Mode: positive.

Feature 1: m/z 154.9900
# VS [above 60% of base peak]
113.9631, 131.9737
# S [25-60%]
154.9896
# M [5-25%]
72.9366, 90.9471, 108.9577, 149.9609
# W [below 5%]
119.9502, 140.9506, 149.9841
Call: Likely inorganic or metal-containing ion. Estimated probability 0.80. Retention 838 s.

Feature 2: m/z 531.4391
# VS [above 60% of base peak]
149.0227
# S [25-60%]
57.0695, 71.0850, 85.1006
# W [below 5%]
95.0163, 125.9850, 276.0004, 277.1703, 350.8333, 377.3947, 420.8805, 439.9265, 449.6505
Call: Tentative composition C34H59O4+. Estimated probability 0.81. Retention 809 s.
Annotated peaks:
  57.0695: C4H9+
  71.0850: C5H11+
  85.1006: C6H13+
  149.0227: C8H5O3+

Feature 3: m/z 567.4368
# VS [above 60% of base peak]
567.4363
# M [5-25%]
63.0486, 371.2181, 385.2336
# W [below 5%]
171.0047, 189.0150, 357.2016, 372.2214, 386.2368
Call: [M+Na]+ of C35H60O4; a weak lead is 2-O-tetradecyl 1-O-tridecyl benzene-1,2-dicarboxylate, CCCCCCCCCCCCCCOC(=O)c1ccccc1C(=O)OCCCCCCCCCCCCC or something close to it. Likely class: Benzene and substituted derivatives. Estimated probability 0.52. Retention 814 s.
Annotated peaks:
  189.0150: C8H6NaO4+
  357.2016: C20H30NaO4+
  371.2181: C21H32NaO4+ (C14H28 lost)
  385.2336: C22H34NaO4+ (C13H26 lost)
  567.4363: precursor
Ranked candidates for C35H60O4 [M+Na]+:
  2-O-tetradecyl 1-O-tridecyl benzene-1,2-dicarboxylate, CCCCCCCCCCCCCCOC(=O)c1ccccc1C(=O)OCCCCCCCCCCCCC, p=42%
  CC(C)CCCCCCCCCCCOC(=O)c1ccccc1C(=O)OCCCCCCCCCCC(C)C (in silico), p=4%
  CCCCCCCCCCC(CC)COC(=O)c1ccccc1C(=O)OCC(CC)CCCCCCCCC (in silico), p=4%
  something else, p=50%

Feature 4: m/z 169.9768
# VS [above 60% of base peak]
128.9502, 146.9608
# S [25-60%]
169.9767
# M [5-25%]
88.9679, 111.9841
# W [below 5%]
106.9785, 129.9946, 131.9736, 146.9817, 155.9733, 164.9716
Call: Likely inorganic or metal-containing ion. Estimated probability 0.80. Retention 841 s.

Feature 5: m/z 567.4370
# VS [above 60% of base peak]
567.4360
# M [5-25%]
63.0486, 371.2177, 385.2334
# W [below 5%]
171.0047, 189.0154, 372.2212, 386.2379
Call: [M+Na]+ of C35H60O4; a weak lead is 2-O-tetradecyl 1-O-tridecyl benzene-1,2-dicarboxylate, CCCCCCCCCCCCCCOC(=O)c1ccccc1C(=O)OCCCCCCCCCCCCC or something close to it. Estimated probability 0.52. Retention 829 s.
Annotated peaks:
  189.0154: C8H6NaO4+
  371.2177: C21H32NaO4+ (C14H28 lost)
  385.2334: C22H34NaO4+ (C13H26 lost)
  567.4360: precursor
Ranked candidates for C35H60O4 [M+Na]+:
  2-O-tetradecyl 1-O-tridecyl benzene-1,2-dicarboxylate, CCCCCCCCCCCCCCOC(=O)c1ccccc1C(=O)OCCCCCCCCCCCCC, p=42%
  CC(C)CCCCCCCCCCCOC(=O)c1ccccc1C(=O)OCCCCCCCCCCC(C)C (in silico), p=4%
  CCCCCCCCCCC(CC)COC(=O)c1ccccc1C(=O)OCC(CC)CCCCCCCCC (in silico), p=4%
  something else, p=50%

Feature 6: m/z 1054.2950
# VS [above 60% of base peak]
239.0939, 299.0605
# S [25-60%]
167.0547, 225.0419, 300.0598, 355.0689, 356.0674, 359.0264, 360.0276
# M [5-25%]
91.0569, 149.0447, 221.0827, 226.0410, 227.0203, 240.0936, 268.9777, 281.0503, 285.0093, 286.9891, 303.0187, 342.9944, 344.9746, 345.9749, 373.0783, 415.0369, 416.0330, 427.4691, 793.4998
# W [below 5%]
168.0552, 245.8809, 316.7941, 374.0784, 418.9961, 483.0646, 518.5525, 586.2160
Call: Likely siloxane background ion. Estimated probability 0.95. Retention 811 s.

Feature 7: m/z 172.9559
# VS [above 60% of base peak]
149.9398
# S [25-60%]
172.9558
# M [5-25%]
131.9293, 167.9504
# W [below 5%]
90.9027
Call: Likely inorganic or metal-containing ion. Estimated probability 0.80. Retention 840 s.

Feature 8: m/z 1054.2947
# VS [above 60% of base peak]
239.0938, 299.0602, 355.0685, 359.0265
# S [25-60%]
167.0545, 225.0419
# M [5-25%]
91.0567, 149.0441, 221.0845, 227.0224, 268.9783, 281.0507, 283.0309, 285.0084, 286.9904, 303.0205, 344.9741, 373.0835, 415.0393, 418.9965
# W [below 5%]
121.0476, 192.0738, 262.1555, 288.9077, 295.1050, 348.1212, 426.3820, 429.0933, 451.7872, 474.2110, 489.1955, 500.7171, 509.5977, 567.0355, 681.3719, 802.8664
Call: Likely siloxane background ion. Estimated probability 0.95. Retention 808 s.

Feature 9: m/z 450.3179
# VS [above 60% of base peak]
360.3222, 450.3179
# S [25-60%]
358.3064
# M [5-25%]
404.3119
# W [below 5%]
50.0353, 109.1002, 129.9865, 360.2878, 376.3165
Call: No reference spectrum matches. Candidate ion formulas, none certain: C24H45NNaO5+ (69% of fragment height). Neutral losses: CH2O2 to 404.3119. Retention 831 s.

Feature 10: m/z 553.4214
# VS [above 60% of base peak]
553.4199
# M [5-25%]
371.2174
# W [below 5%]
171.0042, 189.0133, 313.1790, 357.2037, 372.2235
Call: Tentative composition C34H58NaO4+. Estimated probability 0.52. Retention 814 s.
Annotated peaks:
  371.2174: C21H32NaO4+ (C13H26 lost)
  553.4199: precursor
Ranked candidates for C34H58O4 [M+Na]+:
  bis(2,4,6,8-tetramethylnonyl) benzene-1,2-dicarboxylate, CC(C)CC(C)CC(C)CC(C)COC(=O)c1ccccc1C(=O)OCC(C)CC(C)CC(C)CC(C)C, p=16%
  Ditridecyl phthalate, CCCCCCCCCCCCCOC(=O)c1ccccc1C(=O)OCCCCCCCCCCCCC, p=9%
  CCCCCCCCCC(CC)COC(=O)c1ccccc1C(=O)OCC(CC)CCCCCCCCC, p=5%
  bis(11-methyldodecyl) benzene-1,2-dicarboxylate, CC(C)CCCCCCCCCCOC(=O)c1ccccc1C(=O)OCCCCCCCCCCC(C)C, p=5%
  something else, p=65%

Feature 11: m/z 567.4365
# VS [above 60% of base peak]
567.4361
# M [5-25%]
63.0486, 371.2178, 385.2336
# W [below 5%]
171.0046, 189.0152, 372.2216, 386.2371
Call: [M+Na]+ of C35H60O4; a weak lead is 2-O-tetradecyl 1-O-tridecyl benzene-1,2-dicarboxylate, CCCCCCCCCCCCCCOC(=O)c1ccccc1C(=O)OCCCCCCCCCCCCC or something close to it. Likely class: Benzene and substituted derivatives. Estimated probability 0.52. Retention 816 s.
Annotated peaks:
  189.0152: C8H6NaO4+
  371.2178: C21H32NaO4+ (C14H28 lost)
  385.2336: C22H34NaO4+ (C13H26 lost)
  567.4361: precursor
Ranked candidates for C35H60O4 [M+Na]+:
  2-O-tetradecyl 1-O-tridecyl benzene-1,2-dicarboxylate, CCCCCCCCCCCCCCOC(=O)c1ccccc1C(=O)OCCCCCCCCCCCCC, p=42%
  CC(C)CCCCCCCCCCCOC(=O)c1ccccc1C(=O)OCCCCCCCCCCC(C)C (in silico), p=4%
  CCCCCCCCCCC(CC)COC(=O)c1ccccc1C(=O)OCC(CC)CCCCCCCCC (in silico), p=4%
  something else, p=50%

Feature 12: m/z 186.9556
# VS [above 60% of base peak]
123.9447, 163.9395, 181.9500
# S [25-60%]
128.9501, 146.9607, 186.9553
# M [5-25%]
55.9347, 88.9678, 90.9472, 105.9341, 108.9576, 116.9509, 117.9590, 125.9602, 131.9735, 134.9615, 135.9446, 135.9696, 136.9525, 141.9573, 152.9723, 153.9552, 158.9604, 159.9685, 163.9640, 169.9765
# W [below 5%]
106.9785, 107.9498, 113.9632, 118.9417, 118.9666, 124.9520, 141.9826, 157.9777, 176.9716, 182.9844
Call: Likely inorganic or metal-containing ion. Estimated probability 0.80. Retention 843 s.

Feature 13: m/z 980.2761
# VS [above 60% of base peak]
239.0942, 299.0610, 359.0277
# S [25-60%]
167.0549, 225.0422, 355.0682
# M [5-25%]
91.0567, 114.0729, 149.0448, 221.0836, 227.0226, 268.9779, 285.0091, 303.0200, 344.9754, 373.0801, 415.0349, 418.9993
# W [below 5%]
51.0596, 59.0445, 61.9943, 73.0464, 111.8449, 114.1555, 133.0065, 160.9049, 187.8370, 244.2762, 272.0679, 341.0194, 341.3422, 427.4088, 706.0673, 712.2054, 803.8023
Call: Likely siloxane background ion. Estimated probability 0.95. Retention 832 s.

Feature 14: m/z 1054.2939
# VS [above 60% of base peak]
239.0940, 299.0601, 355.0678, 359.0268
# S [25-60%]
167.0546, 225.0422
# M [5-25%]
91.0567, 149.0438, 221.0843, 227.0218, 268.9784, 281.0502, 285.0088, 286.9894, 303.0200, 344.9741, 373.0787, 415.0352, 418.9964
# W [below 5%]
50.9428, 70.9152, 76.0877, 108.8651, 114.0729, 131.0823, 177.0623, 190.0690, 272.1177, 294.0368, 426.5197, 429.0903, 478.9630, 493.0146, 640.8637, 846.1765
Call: Likely siloxane background ion. Estimated probability 0.95. Retention 822 s.

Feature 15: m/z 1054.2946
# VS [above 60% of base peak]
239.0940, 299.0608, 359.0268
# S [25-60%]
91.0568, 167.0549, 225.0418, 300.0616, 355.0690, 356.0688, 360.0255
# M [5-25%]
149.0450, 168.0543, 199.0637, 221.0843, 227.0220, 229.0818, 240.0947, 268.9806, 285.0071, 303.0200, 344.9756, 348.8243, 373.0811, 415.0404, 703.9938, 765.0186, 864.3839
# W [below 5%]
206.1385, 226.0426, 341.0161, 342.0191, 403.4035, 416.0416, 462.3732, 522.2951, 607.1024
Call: Likely siloxane background ion. Estimated probability 0.95. Retention 835 s.

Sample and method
Source given for the study: environmental samples
Instrument: Q Exactive
Sample metadata: material: deep seawater dissolved organic matter; setting: GOSHIP cruise, Pacific, deep water (>500 m)
Dataset: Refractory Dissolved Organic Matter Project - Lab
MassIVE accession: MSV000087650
